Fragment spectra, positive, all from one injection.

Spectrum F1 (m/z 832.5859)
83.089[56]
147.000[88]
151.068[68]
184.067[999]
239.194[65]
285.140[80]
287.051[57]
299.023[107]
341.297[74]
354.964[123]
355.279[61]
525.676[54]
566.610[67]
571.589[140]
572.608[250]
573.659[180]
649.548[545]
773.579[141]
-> Ion formula probably C48H83NO8P+. RT 2550 s.

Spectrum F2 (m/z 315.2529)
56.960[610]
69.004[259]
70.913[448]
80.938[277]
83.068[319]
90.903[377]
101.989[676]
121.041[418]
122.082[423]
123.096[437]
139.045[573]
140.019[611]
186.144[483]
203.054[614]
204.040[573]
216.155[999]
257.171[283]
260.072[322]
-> Ion formula probably C18H35O4+. Some main peaks are unassigned, so the spectrum may be mixed. RT 2550 s.

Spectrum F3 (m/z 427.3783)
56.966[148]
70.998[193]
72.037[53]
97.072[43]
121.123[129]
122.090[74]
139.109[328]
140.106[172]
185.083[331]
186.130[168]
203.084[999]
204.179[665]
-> The ion is C26H51O4+. This scan alone may not settle the call. Some main peaks are unassigned, so the spectrum may be mixed. RT 2549 s.

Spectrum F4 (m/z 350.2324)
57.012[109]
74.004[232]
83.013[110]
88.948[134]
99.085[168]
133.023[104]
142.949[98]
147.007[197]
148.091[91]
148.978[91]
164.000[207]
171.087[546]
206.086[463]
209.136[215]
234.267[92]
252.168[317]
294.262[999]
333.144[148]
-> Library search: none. Formula: undetermined. RT 2551 s.

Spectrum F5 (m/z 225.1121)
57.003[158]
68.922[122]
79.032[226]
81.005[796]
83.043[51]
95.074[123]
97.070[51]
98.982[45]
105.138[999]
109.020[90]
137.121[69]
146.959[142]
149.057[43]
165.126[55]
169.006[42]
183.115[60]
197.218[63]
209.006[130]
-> The ion is C12H17O4+. This scan alone may not settle the call. RT 2549 s.

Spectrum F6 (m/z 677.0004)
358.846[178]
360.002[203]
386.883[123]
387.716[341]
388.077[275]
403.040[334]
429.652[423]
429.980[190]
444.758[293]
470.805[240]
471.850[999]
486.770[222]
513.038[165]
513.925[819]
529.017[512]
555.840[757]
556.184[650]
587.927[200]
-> Reads as inorganic or metal-containing ion. (p = 0.65). RT 2550 s.

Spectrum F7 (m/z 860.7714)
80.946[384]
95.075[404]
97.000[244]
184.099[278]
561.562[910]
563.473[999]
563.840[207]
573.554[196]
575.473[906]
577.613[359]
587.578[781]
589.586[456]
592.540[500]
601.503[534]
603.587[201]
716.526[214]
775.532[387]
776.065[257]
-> Ion formula probably C54H102NO6+. Some main peaks are unassigned, so the spectrum may be mixed. RT 2552 s.

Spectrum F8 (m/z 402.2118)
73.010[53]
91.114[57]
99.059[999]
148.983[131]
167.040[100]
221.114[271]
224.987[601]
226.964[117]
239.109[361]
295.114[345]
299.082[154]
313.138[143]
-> Reads as siloxane background ion. This scan alone may not settle the call. (p = 0.93). RT 2551 s.

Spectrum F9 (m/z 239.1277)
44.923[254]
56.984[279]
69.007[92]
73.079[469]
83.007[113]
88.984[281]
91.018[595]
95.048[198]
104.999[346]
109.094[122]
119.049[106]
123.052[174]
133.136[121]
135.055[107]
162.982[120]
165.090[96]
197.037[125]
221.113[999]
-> Ion formula probably C13H19O4+. RT 2550 s.

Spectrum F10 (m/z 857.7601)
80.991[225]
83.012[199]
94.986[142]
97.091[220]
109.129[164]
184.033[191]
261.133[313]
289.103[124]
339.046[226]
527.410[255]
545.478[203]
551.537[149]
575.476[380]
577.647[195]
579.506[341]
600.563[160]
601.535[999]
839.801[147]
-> Ion formula probably C55H101O6+. Another ion of the same compound would help confirm this. RT 2553 s.

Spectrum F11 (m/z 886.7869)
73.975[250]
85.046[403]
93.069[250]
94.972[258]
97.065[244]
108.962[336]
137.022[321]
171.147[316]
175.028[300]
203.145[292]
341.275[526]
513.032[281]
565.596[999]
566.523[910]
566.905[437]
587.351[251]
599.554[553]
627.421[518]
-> Ion formula probably C56H104NO6+. RT 2550 s.

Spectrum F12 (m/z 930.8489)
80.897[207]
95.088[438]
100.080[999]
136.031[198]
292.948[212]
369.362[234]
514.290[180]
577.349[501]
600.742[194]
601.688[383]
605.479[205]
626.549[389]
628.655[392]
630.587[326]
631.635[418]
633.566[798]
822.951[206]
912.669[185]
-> Ion formula probably C59H112NO6+. RT 2553 s.

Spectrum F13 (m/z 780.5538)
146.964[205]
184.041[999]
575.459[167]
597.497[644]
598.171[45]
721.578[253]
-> Ion formula probably C44H79NO8P+. RT 2552 s.

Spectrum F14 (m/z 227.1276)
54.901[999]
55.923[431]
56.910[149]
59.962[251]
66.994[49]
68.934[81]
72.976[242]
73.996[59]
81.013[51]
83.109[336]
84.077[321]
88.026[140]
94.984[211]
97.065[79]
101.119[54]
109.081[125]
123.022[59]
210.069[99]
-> The ion is C12H19O4+. This scan alone may not settle the call. Some main peaks are unassigned, so the spectrum may be mixed. RT 2552 s.

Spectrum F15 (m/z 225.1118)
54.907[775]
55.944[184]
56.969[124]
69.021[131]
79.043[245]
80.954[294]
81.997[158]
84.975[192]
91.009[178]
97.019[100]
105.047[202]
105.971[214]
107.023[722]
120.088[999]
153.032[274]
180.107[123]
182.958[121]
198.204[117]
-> The ion is C12H17O4+. This scan alone may not settle the call. Some main peaks are unassigned, so the spectrum may be mixed. RT 2551 s.

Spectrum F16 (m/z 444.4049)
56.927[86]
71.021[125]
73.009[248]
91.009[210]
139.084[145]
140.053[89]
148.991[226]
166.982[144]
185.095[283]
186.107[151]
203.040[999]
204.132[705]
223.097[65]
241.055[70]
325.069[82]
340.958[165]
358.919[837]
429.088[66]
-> Ion formula probably C26H54NO4+. Some main peaks are unassigned, so the spectrum may be mixed. RT 2550 s.

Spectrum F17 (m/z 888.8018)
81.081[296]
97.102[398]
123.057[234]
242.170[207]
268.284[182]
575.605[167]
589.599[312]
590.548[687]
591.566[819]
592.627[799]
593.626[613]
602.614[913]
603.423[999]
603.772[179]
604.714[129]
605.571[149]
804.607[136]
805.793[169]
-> Ion formula probably C56H106NO6+. RT 2549 s.

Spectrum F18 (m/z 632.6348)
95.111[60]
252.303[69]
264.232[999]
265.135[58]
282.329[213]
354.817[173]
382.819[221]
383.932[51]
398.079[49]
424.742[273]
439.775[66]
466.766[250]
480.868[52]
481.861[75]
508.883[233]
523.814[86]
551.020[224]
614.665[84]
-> Ion formula probably C42H82NO2+. RT 2550 s.

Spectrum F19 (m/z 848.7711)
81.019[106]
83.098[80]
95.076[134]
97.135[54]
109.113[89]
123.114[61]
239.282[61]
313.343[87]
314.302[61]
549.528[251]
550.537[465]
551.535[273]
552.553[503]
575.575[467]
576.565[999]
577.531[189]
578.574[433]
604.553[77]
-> Ion formula probably C53H102NO6+. RT 2549 s.

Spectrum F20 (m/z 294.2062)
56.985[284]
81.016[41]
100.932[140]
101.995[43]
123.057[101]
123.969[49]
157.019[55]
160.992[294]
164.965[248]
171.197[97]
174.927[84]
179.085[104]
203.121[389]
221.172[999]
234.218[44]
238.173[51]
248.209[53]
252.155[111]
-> Ion formula probably C17H28NO3+. This scan alone may not settle the call. Some main peaks are unassigned, so the spectrum may be mixed. RT 2552 s.

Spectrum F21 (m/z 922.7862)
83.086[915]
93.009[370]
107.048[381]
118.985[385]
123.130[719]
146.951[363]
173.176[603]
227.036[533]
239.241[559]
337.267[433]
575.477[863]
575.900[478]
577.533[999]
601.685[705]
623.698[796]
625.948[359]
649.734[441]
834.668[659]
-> The ion is C59H104NO6+. RT 2550 s.

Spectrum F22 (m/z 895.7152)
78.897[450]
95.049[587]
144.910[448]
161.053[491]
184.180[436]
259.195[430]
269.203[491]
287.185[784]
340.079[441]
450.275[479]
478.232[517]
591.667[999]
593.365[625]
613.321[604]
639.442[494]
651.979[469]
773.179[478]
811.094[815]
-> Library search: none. Formula: undetermined. RT 2551 s.

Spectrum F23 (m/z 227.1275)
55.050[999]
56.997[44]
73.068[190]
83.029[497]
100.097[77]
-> The ion is C12H19O4+. This scan alone may not settle the call. Some main peaks are unassigned, so the spectrum may be mixed. RT 2551 s.

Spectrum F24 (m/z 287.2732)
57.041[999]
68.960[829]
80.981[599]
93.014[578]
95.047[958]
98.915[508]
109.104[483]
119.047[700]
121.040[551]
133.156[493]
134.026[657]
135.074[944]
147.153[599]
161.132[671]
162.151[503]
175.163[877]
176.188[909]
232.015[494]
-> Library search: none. Formula: undetermined. RT 2550 s.

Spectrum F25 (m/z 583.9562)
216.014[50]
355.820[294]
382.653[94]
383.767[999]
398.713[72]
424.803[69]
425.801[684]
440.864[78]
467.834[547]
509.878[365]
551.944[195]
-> Reads as inorganic or metal-containing ion. (p = 0.65). RT 2549 s.

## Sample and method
Organism or sample type: Homo sapiens
Mass spectrometer: Orbitrap Eclipse
Preparation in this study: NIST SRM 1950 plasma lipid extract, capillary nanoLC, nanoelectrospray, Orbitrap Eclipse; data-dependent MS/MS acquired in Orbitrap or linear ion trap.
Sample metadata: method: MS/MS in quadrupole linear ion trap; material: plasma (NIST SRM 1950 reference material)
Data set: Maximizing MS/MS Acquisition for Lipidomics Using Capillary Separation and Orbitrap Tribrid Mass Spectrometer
Keywords: lipidomics, nanoLC, tribrid instrument
